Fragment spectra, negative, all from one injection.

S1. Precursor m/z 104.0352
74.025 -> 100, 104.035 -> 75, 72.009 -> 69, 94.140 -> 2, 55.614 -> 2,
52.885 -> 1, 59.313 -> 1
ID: [M-H]- of C3H7NO3; a weak lead is SERINE, NC(CO)C(=O)O or something close to it. Class: Carboxylic acids and derivatives. Estimated probability 0.62. Elutes at 894 s. Energy setting: 40.
Chance of each structure for C3H7NO3 [M-H]-: SERINE, NC(CO)C(=O)O: 0.44; not listed: 0.56
Assigned peaks: m/z 72.009 C2H2NO2- loss of CH4O; m/z 74.025 C2H4NO2- loss of CH2O; m/z 104.035 C3H6NO3- (precursor)

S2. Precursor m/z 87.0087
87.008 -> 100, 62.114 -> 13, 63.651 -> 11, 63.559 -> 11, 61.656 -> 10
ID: The ion is C3H3O3-. This ion alone may not settle the call. Elutes at 910 s. Energy setting: 40.

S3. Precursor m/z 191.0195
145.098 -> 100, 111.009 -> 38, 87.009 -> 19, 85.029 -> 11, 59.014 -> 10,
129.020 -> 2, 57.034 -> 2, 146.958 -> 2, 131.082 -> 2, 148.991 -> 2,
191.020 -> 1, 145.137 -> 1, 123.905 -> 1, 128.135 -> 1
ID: The ion is C6H7O7-. Some main peaks are unassigned, so the spectrum may be mixed. Elutes at 919 s. Energy setting: 40.

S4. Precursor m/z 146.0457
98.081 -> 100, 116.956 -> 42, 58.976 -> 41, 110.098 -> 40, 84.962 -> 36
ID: Tentative composition C5H8NO4-. The spectrum may be mixed. Elutes at 925 s. Energy setting: 40.

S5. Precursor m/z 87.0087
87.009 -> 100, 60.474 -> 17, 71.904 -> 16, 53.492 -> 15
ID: The ion is C3H3O3-. This ion alone may not settle the call. Elutes at 947 s. Energy setting: 40.

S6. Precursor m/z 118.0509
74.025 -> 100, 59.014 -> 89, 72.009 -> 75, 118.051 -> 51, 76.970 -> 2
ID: [M-H]- of C4H9NO3; a weak lead is threonine, CC(O)C(N)C(=O)O or something close to it. Estimated probability 0.70. Elutes at 952 s. Energy setting: 40.
Chance of each structure for C4H9NO3 [M-H]-: threonine, CC(O)C(N)C(=O)O: 0.36; 2,3-dihydroxybutanamide, CC(O)C(O)C(N)=O: 0.16; not listed: 0.48
Assigned peaks: m/z 59.014 C2H3O2- loss of C2H5NO; m/z 72.009 C2H2NO2- loss of C2H6O; m/z 74.025 C2H4NO2- loss of C2H4O; m/z 118.051 C4H8NO3- (precursor)

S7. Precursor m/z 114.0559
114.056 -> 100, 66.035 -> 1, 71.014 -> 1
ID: C5H8NO2-; most likely C5H9NO2 as [M-H]-. No structure assigned. Estimated probability 0.99. Elutes at 966 s. Energy setting: 40.
Chance of each structure for C5H9NO2 [M-H]-: Proline, O=C(O)C1CCCN1: 0.14; 4-methylazetidine-2-carboxylic acid, CC1CC(C(=O)O)N1: 0.11; 3-aminocyclobutane-1-carboxylic acid, NC1CC(C(=O)O)C1: 0.08; 1-methylazetidine-2-carboxylic acid, CN1CCC1C(=O)O: 0.04; 2-(ethenylamino)propanoic acid, C=CNC(C)C(=O)O: 0.04; not listed: 0.59
Assigned peaks: m/z 66.035 C4H4N- loss of CH4O2; m/z 71.014 C3H3O2- loss of C2H5N; m/z 114.056 C5H8NO2- (precursor)

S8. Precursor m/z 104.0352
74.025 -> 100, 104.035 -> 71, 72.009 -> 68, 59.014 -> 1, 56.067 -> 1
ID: [M-H]- of C3H7NO3; a weak lead is SERINE, NC(CO)C(=O)O or something close to it. Class: Carboxylic acids and derivatives. Estimated probability 0.62. Elutes at 987 s. Energy setting: 40.
Chance of each structure for C3H7NO3 [M-H]-: SERINE, NC(CO)C(=O)O: 0.44; not listed: 0.56
Assigned peaks: m/z 72.009 C2H2NO2- loss of CH4O; m/z 74.025 C2H4NO2- loss of CH2O; m/z 104.035 C3H6NO3- (precursor)

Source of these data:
Organism listed for the study: Homo sapiens
Acquired on: Thermo Q Exactive Plus Orbitrap
Study design: Metabolomics of myeloid cells isolated from glioblastoma patients, comparing tumor-infiltrating cells with peripheral blood cells. The study examines the creatine pathway in tumor-associated myeloid cells.
Run details: chromatography: HILIC; Water''s Xbridge amide (100 x 3mm, 3.5 um); material: Brain
Project: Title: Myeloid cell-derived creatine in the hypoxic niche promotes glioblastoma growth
